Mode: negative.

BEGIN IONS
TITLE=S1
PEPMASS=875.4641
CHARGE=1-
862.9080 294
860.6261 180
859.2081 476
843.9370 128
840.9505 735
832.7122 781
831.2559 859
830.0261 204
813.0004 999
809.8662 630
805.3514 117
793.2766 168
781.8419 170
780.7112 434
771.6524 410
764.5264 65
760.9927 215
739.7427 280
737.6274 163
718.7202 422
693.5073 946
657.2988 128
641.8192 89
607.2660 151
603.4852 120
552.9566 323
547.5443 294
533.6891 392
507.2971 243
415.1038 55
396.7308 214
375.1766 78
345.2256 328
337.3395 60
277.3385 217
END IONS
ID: Ion formula probably C43H71O18-. This scan alone may not settle the call. Some main peaks are unassigned, so the spectrum may be mixed. Elutes at 86.2 min. CE 35.

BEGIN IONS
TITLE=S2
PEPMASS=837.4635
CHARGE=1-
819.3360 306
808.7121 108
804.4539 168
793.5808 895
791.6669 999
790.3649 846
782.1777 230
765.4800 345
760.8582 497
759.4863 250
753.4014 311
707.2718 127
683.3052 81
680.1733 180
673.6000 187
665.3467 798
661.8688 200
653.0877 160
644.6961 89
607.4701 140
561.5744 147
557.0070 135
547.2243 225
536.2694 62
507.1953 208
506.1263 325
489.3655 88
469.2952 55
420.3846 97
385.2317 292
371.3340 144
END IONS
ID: Ion formula probably C44H69O15-. Some main peaks are unassigned, so the spectrum may be mixed. Elutes at 86.3 min. CE 35.

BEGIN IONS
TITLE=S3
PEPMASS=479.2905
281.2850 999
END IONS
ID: Ranked ion formulas (unconfirmed): C29H39N2O4- (64% of fragment height). Elutes at 86.3 min. CE 35.

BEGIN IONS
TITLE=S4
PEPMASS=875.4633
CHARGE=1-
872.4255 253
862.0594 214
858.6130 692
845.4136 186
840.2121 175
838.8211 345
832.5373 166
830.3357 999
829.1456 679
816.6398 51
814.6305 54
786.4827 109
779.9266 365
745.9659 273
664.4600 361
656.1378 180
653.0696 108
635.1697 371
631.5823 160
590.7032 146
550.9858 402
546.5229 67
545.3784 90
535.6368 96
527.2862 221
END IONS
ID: Ion formula probably C43H71O18-. Some main peaks are unassigned, so the spectrum may be mixed. Elutes at 85.9 min. CE 35.

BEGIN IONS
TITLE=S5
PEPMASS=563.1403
431.2462 153
311.1451 44 C23H19O-
269.0820 999 C16H13O4-
END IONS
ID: [M-H]- of C26H28O14; a weak lead is Apiin, O=c1cc(-c2ccc(O)cc2)oc2cc(OC3OC(CO)C(O)C(O)C3OC3OCC(O)(CO)C3O)cc(O)c12 or something close to it. This scan alone may not settle the call. (p = 0.60) The spectrum may be mixed. Elutes at 86.2 min. CE 35.
Candidates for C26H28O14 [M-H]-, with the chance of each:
16% Schaftoside, O=c1cc(-c2ccc(O)cc2)oc2c(C3OCC(O)C(O)C3O)c(O)c(C3OC(CO)C(O)C(O)C3O)c(O)c12
5% Apiin, O=c1cc(-c2ccc(O)cc2)oc2cc(OC3OC(CO)C(O)C(O)C3OC3OCC(O)(CO)C3O)cc(O)c12
3% Isoschaftoside, O=c1cc(-c2ccc(O)cc2)oc2c(C3OC(CO)C(O)C(O)C3O)c(O)c(C3OCC(O)C(O)C3O)c(O)c12
76% something else

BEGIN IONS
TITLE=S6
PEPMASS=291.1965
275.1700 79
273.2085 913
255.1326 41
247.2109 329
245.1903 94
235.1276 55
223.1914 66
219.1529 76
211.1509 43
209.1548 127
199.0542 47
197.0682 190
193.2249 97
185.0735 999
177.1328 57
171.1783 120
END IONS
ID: Ion formula probably C18H27O3-. Some main peaks are unassigned, so the spectrum may be mixed. Elutes at 86.6 min. CE 35.

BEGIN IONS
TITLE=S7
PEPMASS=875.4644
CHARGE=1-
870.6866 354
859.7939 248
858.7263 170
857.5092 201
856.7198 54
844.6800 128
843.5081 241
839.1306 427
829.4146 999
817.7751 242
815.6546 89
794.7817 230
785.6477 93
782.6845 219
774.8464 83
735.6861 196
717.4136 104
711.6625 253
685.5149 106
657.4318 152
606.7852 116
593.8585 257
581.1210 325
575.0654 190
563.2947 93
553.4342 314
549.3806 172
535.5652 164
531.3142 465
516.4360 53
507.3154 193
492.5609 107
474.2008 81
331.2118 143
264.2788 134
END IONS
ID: Ion formula probably C43H71O18-. This scan alone may not settle the call. Some main peaks are unassigned, so the spectrum may be mixed. Elutes at 86.4 min. CE 35.

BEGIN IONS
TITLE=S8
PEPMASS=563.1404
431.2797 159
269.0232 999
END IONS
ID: Ion formula probably C26H27O14-. This scan alone may not settle the call. The spectrum may be mixed. Elutes at 86.1 min. CE 35.

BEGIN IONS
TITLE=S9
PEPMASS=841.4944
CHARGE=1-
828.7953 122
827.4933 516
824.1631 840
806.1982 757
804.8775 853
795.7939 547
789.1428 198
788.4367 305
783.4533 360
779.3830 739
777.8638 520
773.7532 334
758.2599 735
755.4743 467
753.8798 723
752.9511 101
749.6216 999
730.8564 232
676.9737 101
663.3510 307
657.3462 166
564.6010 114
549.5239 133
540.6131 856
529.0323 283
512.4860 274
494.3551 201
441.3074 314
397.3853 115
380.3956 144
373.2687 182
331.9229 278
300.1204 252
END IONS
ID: Ion formula probably C44H73O15-. Some main peaks are unassigned, so the spectrum may be mixed. Elutes at 85.5 min. CE 35.

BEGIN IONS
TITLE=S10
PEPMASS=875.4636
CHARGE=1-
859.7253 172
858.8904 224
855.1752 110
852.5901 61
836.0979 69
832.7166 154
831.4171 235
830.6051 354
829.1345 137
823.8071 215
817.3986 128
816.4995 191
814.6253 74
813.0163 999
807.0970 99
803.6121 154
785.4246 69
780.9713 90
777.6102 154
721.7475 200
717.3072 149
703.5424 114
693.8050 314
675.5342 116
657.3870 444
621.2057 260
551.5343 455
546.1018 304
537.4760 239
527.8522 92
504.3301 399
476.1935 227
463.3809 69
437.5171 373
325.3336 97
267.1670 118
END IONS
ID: Ion formula probably C43H71O18-. Some main peaks are unassigned, so the spectrum may be mixed. Elutes at 86.2 min. CE 35.

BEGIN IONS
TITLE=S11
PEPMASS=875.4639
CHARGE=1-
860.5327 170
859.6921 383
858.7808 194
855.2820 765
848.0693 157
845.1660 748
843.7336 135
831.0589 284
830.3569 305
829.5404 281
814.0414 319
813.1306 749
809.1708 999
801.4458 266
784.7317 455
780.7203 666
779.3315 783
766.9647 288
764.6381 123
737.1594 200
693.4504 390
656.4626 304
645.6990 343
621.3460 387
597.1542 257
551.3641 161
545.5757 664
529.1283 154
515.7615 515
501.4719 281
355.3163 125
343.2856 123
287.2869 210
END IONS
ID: Ion formula probably C43H71O18-. Some main peaks are unassigned, so the spectrum may be mixed. Elutes at 86.1 min. CE 35.

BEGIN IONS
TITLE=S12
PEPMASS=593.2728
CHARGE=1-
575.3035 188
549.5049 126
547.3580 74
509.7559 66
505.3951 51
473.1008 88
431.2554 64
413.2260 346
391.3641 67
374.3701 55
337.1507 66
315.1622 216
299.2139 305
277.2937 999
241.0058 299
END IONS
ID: Ion formula probably C27H46O12P-. Some main peaks are unassigned, so the spectrum may be mixed. Elutes at 86.2 min. CE 35.

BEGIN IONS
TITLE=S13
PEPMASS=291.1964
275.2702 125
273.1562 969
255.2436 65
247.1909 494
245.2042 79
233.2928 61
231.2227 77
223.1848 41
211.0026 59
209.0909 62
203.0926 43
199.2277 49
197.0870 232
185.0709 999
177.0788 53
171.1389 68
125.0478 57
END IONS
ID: The ion is C18H27O3-. This scan alone may not settle the call. Some main peaks are unassigned, so the spectrum may be mixed. Elutes at 86.5 min. CE 35.

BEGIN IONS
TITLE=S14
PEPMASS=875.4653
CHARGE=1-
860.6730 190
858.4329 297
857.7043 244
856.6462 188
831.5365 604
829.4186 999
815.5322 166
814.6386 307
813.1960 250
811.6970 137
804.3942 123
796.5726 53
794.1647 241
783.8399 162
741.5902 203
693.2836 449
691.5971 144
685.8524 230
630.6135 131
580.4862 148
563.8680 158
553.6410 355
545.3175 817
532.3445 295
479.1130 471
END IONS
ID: Ion formula probably C43H71O18-. This scan alone may not settle the call. Some main peaks are unassigned, so the spectrum may be mixed. Elutes at 86.4 min. CE 35.

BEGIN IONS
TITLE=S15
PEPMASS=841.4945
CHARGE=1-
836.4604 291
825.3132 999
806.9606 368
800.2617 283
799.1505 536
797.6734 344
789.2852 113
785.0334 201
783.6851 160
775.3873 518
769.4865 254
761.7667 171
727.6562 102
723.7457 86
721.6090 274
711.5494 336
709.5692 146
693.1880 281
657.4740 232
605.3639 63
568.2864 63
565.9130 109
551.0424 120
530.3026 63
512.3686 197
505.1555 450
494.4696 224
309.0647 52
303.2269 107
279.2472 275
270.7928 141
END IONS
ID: Ion formula probably C44H73O15-. Some main peaks are unassigned, so the spectrum may be mixed. Elutes at 85.3 min. CE 35.

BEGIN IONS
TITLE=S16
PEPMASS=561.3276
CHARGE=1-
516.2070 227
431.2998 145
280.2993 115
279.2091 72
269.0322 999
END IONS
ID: Ion formula probably C28H49O11-. This scan alone may not settle the call. Elutes at 86.9 min. CE 35.

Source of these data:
Listed for the study as a whole: Petroselinum crispum, blank sample
MS platform: LTQ-FT (Thermo Fisher Scientific)
Sample: cultivar: Paramount; organism: Petroselinum crispum; treatment: cultivation shelf grown, 15N labeled; tissue: shoot
Data set: LC-MS analysis of parsley
